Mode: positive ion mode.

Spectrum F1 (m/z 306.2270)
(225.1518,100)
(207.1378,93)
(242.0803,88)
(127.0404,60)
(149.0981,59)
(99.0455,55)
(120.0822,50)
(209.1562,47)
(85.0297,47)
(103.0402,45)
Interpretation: Ion formula probably C15H32NO5+. The call may need more than this one scan. Elutes at 1.6 min.

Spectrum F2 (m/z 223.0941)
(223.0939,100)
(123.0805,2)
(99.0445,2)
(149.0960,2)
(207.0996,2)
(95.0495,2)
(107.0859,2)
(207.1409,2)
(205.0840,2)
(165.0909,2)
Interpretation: Mass differences fit H2O to 205.0840. C10H16NaO4+; most likely C10H16O4 as [M+Na]+. No structure assigned. Elutes at 1.6 min.

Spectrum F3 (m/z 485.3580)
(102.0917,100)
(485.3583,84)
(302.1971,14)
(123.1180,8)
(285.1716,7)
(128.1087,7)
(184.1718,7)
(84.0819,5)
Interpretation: C26H49N2O6+; most likely C26H48N2O6 as [M+H]+. No structure assigned. A better scan would help confirm this. Elutes at 1.6 min.
Chance of each structure for C26H48N2O6 [M+H]+: CC1(C)CC(OC(=O)CCC(=O)OC2CC(C)(C)N(CCO)C(C)(C)C2)CC(C)(C)N1CCO 40% | CCON1C(C)(C)CC(OC(=O)CCC(=O)OC2CC(C)(C)N(OCC)C(C)(C)C2)CC1(C)C 4% | none of these 56%

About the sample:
Listed for the study as a whole: Homo sapiens, environmental samples
Mass spectrometer: Orbitrap (Q-Exactive)
Preparation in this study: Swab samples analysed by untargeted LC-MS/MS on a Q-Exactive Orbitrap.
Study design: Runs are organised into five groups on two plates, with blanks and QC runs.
Material: swab
MassIVE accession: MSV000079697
